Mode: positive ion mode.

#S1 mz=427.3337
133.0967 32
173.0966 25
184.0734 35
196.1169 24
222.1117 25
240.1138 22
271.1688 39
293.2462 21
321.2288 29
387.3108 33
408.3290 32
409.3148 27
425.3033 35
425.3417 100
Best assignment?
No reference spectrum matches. No formula scored well. Fragments with one fitting formula: 133.0967 C5H13N2O2+. It comes off at 9.6 min.

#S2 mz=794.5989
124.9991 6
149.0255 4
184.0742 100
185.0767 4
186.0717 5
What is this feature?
Probably PC O-38:5, C46H84NO7P, as [M+H]+. A better scan would help confirm this. Confidence 0.71. It comes off at 9.5 min.
Assigned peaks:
  184.0742 C5H15NO4P+
  124.9991 C2H6O4P+

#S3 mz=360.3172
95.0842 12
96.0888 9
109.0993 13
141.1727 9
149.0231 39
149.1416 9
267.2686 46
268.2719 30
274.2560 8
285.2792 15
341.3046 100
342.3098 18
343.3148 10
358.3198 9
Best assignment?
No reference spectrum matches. No formula scored well. It comes off at 9.9 min.

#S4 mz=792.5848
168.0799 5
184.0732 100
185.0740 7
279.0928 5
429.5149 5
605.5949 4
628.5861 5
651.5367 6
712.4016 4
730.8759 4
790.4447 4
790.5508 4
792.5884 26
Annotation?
Probably PC O-38:6, C46H82NO7P, as [M+H]+. Confidence 0.84. It comes off at 14.2 min.
Assigned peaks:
  792.5884 C46H83NO7P+ (precursor)
  184.0732 C5H15NO4P+

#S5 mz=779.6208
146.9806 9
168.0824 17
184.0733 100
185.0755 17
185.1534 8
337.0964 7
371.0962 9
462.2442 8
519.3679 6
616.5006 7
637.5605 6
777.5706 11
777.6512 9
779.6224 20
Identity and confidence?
Ion formula probably C42H88N2O8P+. Confidence 0.67. It comes off at 11.1 min.
Assigned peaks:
  779.6224 C42H88N2O8P+ (precursor)
  637.5605 C35H78N2O5P+
  185.1534 C11H21O2+
  184.0733 C5H15NO4P+
  168.0824 C12H10N+

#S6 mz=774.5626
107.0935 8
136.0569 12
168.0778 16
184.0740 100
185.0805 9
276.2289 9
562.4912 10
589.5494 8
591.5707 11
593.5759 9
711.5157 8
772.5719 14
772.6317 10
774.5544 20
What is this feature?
Likely formula C42H80NO9P ([M+H]+, ion C42H81NO9P+). Class: Glycerophospholipids. Confidence 0.83. It comes off at 10.0 min.
Assigned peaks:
  591.5707 C39H75O3+
  185.0805 C9H13O4+
  184.0740 C5H15NO4P+
  168.0778 C5H15NO3P+

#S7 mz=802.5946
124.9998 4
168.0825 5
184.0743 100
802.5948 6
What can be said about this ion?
Probably PC 36:2;O, C44H84NO9P, as [M+H]+. Confidence 0.75. It comes off at 10.1 min.
Assigned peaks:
  802.5948 C44H85NO9P+ (precursor)
  184.0743 C5H15NO4P+
  124.9998 C2H6O4P+

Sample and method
Organism: Tunicata
Acquired on: Bruker Maxis qTOF
Preparation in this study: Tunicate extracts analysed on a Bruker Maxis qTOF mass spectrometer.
This injection: setting: South Africa marine collection; method: Bruker Maxis qTOF; material: tunicate extract
Title: South African Tunicate Collection
